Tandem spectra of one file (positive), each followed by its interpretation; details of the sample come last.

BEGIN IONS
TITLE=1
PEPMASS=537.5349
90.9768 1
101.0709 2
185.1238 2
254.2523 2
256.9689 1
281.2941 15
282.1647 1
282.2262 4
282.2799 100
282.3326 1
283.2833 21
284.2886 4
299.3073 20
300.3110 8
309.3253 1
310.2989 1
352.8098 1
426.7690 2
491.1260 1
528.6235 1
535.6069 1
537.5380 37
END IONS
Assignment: Composition C34H69N2O2+; not identified further. A better scan would help confirm this. Elutes at 10.4 min.

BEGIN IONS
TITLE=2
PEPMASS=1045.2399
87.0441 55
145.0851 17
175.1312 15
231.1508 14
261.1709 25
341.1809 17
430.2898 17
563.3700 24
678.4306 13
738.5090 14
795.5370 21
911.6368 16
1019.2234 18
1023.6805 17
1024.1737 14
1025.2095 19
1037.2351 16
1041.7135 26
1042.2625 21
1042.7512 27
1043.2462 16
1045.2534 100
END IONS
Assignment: Fragments with one fitting formula: 145.0851 C7H13O3+, 87.0441 C4H7O2+. Elutes at 10.5 min.

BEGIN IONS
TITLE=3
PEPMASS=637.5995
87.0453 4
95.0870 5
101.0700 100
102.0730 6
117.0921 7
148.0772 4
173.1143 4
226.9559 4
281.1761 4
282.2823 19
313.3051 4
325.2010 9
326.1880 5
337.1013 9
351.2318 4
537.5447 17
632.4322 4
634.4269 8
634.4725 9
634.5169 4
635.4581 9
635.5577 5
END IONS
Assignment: Reads as inorganic or metal-containing ion. A better scan would help confirm this. Elutes at 10.5 min.

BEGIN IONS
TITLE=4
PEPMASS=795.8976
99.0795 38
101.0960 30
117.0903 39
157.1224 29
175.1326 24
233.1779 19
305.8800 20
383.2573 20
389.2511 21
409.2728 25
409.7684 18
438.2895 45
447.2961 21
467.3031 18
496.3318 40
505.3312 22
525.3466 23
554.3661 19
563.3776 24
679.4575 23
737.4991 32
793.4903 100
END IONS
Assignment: Fragments with one fitting formula: 157.1224 C9H17O2+, 117.0903 C6H13O2+, 101.0960 C6H13O+. Elutes at 10.5 min.

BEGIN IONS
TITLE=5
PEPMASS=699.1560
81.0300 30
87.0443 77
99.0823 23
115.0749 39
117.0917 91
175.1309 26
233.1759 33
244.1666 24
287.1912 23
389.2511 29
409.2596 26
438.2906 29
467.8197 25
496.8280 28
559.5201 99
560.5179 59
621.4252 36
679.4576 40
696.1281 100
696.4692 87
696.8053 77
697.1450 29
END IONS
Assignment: Fragments with one fitting formula: 115.0749 C6H11O2+, 87.0443 C4H7O2+. Elutes at 10.5 min.

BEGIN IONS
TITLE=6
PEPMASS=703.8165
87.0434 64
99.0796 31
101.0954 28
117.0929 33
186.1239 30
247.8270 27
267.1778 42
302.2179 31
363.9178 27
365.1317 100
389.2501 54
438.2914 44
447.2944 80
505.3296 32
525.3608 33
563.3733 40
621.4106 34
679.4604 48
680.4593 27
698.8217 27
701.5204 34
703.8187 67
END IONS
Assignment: Fragments with one fitting formula: 101.0954 C6H13O+, 87.0434 C4H7O2+. Elutes at 10.5 min.

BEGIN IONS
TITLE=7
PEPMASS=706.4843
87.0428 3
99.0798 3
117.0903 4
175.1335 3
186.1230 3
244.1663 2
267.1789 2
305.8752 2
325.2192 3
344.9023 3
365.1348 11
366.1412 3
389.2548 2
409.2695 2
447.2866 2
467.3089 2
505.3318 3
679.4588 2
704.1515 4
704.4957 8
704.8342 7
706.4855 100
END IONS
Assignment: Fragments with one fitting formula: 117.0903 C6H13O2+, 99.0798 C6H11O+. Elutes at 10.5 min.

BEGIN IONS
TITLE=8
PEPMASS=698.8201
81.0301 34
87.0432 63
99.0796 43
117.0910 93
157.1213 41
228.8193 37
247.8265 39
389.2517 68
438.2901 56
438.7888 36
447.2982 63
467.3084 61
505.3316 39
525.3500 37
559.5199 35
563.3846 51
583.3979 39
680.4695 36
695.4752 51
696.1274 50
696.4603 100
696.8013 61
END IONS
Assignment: Fragments with one fitting formula: 157.1213 C9H17O2+, 117.0910 C6H13O2+. Elutes at 10.5 min.

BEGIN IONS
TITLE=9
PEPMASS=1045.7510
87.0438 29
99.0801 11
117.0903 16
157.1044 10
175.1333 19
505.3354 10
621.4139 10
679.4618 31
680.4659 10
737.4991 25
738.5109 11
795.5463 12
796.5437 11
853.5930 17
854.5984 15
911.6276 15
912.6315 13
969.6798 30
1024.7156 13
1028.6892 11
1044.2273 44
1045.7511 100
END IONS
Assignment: Fragments with one fitting formula: 117.0903 C6H13O2+, 99.0801 C6H11O+, 87.0438 C4H7O2+. Elutes at 10.6 min.

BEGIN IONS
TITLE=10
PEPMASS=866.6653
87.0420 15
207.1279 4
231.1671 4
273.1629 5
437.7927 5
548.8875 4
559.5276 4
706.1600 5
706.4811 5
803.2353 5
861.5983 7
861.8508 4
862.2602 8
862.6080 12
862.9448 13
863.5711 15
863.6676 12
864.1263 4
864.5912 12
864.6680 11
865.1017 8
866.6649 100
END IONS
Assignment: Ion formula probably C48H93NNaO10+. Another ion of the same compound would help confirm this. Elutes at 10.6 min.

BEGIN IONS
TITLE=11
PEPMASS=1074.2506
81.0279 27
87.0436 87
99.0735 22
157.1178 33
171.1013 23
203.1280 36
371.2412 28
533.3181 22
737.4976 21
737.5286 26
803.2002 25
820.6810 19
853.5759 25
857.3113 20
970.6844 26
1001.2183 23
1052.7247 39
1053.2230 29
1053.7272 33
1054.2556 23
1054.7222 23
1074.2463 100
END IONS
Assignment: Fragments with one fitting formula: 171.1013 C9H15O3+, 87.0436 C4H7O2+. Elutes at 10.8 min.

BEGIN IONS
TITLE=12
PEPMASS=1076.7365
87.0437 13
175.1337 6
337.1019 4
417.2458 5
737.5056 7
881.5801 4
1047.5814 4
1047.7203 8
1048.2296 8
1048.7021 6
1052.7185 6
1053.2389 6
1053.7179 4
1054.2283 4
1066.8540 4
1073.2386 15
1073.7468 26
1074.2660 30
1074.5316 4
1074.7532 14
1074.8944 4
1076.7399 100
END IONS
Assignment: Mass differences fit C2H4 to 1048.7021. Fragments with one fitting formula: 87.0437 C4H7O2+. Elutes at 10.8 min.

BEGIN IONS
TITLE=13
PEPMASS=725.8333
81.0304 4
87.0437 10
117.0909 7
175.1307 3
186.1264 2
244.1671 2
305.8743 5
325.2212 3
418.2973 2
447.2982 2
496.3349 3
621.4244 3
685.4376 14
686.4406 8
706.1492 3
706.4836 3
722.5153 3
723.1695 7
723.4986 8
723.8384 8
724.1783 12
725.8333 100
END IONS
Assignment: Fragments with one fitting formula: 117.0909 C6H13O2+, 87.0437 C4H7O2+. Elutes at 10.8 min.

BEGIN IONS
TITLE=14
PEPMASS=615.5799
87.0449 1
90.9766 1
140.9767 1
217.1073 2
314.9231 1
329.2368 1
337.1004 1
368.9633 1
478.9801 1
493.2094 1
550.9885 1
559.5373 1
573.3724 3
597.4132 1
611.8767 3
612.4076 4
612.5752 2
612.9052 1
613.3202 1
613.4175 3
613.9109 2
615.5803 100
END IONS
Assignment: Ion formula probably C38H76N2NaO2+. Another ion of the same compound would help confirm this. Elutes at 10.8 min.

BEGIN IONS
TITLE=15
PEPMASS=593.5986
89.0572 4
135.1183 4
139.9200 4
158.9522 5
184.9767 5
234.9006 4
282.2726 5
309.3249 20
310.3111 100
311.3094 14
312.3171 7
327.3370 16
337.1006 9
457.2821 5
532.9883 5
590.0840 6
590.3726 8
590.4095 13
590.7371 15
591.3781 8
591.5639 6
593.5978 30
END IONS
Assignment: Ion formula probably C38H77N2O2+. Elutes at 10.9 min.

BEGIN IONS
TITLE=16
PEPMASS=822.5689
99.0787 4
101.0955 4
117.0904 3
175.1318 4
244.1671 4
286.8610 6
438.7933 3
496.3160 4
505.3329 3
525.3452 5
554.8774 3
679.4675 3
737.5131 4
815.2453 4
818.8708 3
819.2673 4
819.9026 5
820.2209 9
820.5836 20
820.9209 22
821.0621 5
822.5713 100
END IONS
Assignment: Fragments with one fitting formula: 117.0904 C6H13O2+, 101.0955 C6H13O+. Elutes at 11.0 min.

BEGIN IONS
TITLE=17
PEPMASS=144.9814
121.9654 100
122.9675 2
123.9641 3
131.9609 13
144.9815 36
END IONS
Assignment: Reads as inorganic or metal-containing ion. Elutes at 11.0 min.

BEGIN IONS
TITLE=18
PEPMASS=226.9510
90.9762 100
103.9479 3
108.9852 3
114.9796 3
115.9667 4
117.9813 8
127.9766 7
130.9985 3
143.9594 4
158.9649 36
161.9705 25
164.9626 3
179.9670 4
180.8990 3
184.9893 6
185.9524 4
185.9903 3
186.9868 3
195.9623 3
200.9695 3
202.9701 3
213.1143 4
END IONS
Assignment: Reads as inorganic or metal-containing ion. Elutes at 11.0 min.

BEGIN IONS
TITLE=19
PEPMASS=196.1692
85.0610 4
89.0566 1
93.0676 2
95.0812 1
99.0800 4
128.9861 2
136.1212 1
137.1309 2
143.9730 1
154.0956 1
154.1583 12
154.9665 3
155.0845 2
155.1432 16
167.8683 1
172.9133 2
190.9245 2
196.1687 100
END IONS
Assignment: Composition C12H22NO+; not identified further. A better scan would help confirm this. Elutes at 11.0 min.
Peak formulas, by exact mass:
  196.1687: C12H22NO+ (precursor)
  155.1432: C10H19O+
  154.1583: C10H20N+
  99.0800: C6H11O+

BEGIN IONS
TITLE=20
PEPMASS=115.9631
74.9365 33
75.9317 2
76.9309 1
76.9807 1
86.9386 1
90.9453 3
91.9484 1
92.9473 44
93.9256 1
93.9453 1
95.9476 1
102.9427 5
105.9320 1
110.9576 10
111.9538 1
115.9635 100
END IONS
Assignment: Reads as inorganic or metal-containing ion. A better scan would help confirm this. Elutes at 11.1 min.

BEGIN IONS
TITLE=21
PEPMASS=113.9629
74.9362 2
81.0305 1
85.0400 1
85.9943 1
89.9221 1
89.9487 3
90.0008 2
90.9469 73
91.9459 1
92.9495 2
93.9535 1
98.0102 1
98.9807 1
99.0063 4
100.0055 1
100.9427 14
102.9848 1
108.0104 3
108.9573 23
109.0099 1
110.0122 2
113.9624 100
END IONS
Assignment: Reads as inorganic or metal-containing ion. Elutes at 11.1 min.

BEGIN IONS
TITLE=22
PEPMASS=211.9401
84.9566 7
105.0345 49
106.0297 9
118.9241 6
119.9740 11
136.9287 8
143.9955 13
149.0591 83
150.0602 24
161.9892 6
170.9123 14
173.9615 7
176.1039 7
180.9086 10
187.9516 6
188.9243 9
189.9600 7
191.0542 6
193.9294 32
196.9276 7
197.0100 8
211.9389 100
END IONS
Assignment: Reads as inorganic or metal-containing ion. A better scan would help confirm this. Elutes at 11.2 min.

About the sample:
Species: Homo sapiens
Mass spectrometer: maXis
Material: feces
Dataset: Danone fermentation study
